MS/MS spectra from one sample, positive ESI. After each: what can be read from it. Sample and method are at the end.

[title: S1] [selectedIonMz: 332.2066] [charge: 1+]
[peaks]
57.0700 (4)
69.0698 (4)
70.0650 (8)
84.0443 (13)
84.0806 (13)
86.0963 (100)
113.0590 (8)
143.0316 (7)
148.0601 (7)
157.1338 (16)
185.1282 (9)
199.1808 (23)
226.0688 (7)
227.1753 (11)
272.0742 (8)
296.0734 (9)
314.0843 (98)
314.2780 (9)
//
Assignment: Likely formula C16H29NO6 ([M+H]+, ion C16H30NO6+). Retention 1.0 min.

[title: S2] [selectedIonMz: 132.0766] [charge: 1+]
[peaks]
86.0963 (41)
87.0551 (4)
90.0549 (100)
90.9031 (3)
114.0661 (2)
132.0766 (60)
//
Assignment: [M+H]+ of C4H9N3O2, probably Creatine, CN(CC(=O)O)C(=N)N. Class: Carboxylic acids and derivatives. Retention 1.0 min.
Ranked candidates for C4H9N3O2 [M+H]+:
0.88 Creatine, CN(CC(=O)O)C(=N)N
0.12 not listed
Peaks:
132.0766 C4H10N3O2+ (precursor)
90.0549 C3H8NO2+ loss of CH2N2
87.0551 C3H7N2O+ loss of CH3NO

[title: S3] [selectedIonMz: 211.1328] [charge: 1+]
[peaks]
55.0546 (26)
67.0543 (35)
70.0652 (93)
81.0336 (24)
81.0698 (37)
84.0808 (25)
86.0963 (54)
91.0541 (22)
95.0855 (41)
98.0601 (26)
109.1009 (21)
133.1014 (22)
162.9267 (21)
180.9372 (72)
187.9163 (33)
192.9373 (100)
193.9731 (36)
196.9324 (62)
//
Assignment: Small ions: 133.1014 C10H13+, 109.1009 C8H13+, 95.0855 C7H11+, 91.0541 C7H7+, 86.0963 C5H12N+, 81.0698 C6H9+, 81.0336 C5H5O+, 67.0543 C5H7+, 55.0546 C4H7+. Commonly read as 91.0541 (benzyl or tropylium), 86.0963 (leucine or isoleucine immonium), though other structures fit. Retention 1.0 min.

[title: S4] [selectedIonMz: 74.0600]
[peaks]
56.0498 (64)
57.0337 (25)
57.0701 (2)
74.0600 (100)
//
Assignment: Tentatively Aminoacetone, CC(=O)CN (C3H7NO, [M+H]+). Retention 1.0 min.
Ranked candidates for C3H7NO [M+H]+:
0.52 Aminoacetone, CC(=O)CN
0.48 not listed
Peaks:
74.0600 C3H8NO+ (precursor)
57.0337 C3H5O+ loss of NH3
56.0498 C3H6N+ loss of H2O

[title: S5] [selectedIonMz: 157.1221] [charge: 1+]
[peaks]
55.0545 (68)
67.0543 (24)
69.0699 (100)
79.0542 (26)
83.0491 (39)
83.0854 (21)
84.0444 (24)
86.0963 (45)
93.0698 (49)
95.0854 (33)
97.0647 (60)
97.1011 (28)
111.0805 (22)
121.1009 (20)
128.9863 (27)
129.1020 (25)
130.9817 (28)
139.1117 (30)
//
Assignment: Neutral losses: H2O to 139.1117, 2 H2O to 121.1009, C2H6O to 111.0805, C2H4O2 to 97.1011. Small ions: 139.1117 C9H15O+, 129.1020 C6H13N2O+, 111.0805 C7H11O+, 97.1011 C7H13+, 97.0647 C6H9O+, 95.0854 C7H11+, 86.0963 C5H12N+, 84.0444 C4H6NO+, 83.0854 C6H11+, 83.0491 C5H7O+, 69.0699 C5H9+, 67.0543 C5H7+, 55.0545 C4H7+. Commonly read as 86.0963 (leucine or isoleucine immonium), 84.0444 (glutamate or glutamine fragment), though other structures fit. Retention 1.0 min.

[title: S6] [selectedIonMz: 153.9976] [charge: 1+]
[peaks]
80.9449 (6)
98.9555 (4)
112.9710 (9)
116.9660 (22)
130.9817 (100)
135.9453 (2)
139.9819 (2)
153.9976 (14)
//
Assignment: Likely inorganic or metal-containing ion. Retention 1.0 min.

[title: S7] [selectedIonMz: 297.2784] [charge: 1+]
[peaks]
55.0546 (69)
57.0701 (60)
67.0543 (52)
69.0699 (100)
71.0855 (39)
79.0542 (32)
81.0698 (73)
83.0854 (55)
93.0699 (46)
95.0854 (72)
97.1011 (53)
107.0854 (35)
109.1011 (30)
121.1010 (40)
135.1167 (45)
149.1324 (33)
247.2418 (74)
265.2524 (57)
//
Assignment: Neutral losses: CH4O to 265.2524. Small ions: 109.1011 C8H13+, 97.1011 C7H13+, 95.0854 C7H11+, 93.0699 C7H9+, 83.0854 C6H11+, 81.0698 C6H9+, 79.0542 C6H7+, 71.0855 C5H11+, 69.0699 C5H9+, 67.0543 C5H7+, 57.0701 C4H9+, 55.0546 C4H7+. Retention 1.0 min.

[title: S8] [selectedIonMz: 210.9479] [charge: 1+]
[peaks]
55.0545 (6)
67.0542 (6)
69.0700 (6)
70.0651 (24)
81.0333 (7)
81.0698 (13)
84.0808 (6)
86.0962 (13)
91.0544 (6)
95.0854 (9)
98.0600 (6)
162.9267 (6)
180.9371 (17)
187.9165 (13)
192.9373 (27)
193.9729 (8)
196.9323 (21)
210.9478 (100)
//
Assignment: Neutral losses: H2O to 192.9373, CH2O to 180.9371. Retention 1.1 min.

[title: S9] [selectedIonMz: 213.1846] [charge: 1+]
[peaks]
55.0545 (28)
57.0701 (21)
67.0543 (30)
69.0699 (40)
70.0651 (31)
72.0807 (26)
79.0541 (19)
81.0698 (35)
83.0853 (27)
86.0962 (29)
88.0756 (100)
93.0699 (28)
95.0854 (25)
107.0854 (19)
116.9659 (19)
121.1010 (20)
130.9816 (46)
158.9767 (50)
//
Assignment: Small ions: 95.0854 C7H11+, 83.0853 C6H11+, 81.0698 C6H9+, 69.0699 C5H9+, 67.0543 C5H7+, 57.0701 C4H9+, 55.0545 C4H7+. Retention 1.1 min.

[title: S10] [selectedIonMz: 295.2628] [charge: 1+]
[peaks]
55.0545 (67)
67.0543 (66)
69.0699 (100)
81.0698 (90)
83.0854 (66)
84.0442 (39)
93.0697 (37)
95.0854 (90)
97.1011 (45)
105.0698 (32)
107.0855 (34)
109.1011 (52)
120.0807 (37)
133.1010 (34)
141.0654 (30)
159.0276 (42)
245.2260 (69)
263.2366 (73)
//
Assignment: Neutral losses: CH4O to 263.2366. Small ions: 109.1011 C8H13+, 107.0855 C8H11+, 97.1011 C7H13+, 95.0854 C7H11+, 93.0697 C7H9+, 84.0442 C4H6NO+, 83.0854 C6H11+, 81.0698 C6H9+, 69.0699 C5H9+, 67.0543 C5H7+, 55.0545 C4H7+. Commonly read as 84.0442 (glutamate or glutamine fragment), though other structures fit. Retention 1.1 min.

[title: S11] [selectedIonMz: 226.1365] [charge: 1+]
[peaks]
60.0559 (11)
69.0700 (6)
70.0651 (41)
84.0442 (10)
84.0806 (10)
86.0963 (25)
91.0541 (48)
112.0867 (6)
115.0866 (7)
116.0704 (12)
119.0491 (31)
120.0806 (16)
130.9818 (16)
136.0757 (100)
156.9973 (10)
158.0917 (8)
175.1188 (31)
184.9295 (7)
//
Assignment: Small ions: 120.0806 C8H10N+, 112.0867 C5H10N3+, 91.0541 C7H7+, 86.0963 C5H12N+, 84.0806 C5H10N+, 70.0651 C4H8N+, 69.0700 C5H9+. Commonly read as 120.0806 (phenylalanine immonium), 91.0541 (benzyl or tropylium), 86.0963 (leucine or isoleucine immonium), though other structures fit. Retention 1.1 min.

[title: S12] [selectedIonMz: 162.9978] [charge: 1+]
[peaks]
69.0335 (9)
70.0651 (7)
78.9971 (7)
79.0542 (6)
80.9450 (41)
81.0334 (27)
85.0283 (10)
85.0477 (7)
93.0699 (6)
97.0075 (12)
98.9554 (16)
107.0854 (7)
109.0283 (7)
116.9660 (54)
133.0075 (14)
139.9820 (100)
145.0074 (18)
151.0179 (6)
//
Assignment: No annotation. Retention 1.1 min.

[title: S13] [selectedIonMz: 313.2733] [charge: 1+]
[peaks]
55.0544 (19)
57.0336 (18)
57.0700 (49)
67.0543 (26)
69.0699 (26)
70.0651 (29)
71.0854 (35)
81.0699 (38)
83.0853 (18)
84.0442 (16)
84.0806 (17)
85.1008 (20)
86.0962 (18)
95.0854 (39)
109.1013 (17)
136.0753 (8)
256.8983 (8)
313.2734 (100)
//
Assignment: Small ions: 109.1013 C8H13+, 95.0854 C7H11+, 86.0962 C5H12N+, 85.1008 C6H13+, 84.0806 C5H10N+, 84.0442 C4H6NO+, 83.0853 C6H11+, 81.0699 C6H9+, 71.0854 C5H11+, 70.0651 C4H8N+, 69.0699 C5H9+, 67.0543 C5H7+, 57.0700 C4H9+, 57.0336 C3H5O+, 55.0544 C4H7+. Commonly read as 86.0962 (leucine or isoleucine immonium), 84.0806 (lysine or pipecolate immonium), 84.0442 (glutamate or glutamine fragment), though other structures fit. Retention 1.1 min.

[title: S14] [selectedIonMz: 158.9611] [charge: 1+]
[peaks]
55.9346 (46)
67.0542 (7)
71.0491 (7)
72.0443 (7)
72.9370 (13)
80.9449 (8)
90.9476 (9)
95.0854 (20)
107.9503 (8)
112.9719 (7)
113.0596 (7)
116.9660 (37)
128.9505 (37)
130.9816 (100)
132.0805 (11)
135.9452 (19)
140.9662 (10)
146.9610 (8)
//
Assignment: Likely inorganic or metal-containing ion. Retention 1.1 min.

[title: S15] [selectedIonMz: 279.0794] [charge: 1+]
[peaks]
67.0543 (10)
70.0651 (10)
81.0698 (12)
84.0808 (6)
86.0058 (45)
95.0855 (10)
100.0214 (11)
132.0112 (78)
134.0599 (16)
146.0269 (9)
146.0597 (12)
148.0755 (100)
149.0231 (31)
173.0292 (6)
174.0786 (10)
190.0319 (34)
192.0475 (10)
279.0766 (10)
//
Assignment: [M+H]+ of C13H14N2O3S, probably O=C(O)C1CSC(Cc2c[nH]c3ccc(O)cc23)N1. Retention 1.1 min.
Ranked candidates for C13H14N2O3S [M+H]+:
0.72 O=C(O)C1CSC(Cc2c[nH]c3ccc(O)cc23)N1
0.28 not listed
Peaks:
279.0766 C13H15N2O3S+ (precursor)
192.0475 C10H10NOS+ loss of C3H5NO2
190.0319 C10H8NOS+ loss of C3H7NO2
149.0231 C8H5O3+
148.0755 C9H10NO+ (*Cc1c[nH]c2ccc(O)cc12)
146.0597 C9H8NO+ (*Cc1c[nH]c2ccc(O)cc12)
146.0269 C5H8NO2S+ (*CC1NC(C(=O)O)CS1)
134.0599 C8H8NO+ (*c1c[nH]c2ccc(O)cc12)
132.0112 C4H6NO2S+ (*C1NC(C(=O)O)CS1)
100.0214 C4H6NS+
95.0855 C7H11+
86.0058 C3H4NS+
84.0808 C5H10N+
81.0698 C6H9+
70.0651 C4H8N+
67.0543 C5H7+

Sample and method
Species: Mus musculus
Acquired on: Q Exactive
Setting: 5 cm from anus
Material: large intestine tissue
Time: 89 days post infection
Health: healthy
Treatment: uninfected control
Method: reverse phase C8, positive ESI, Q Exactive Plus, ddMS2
Data set: Mice GIMap Large-Intestine Positive
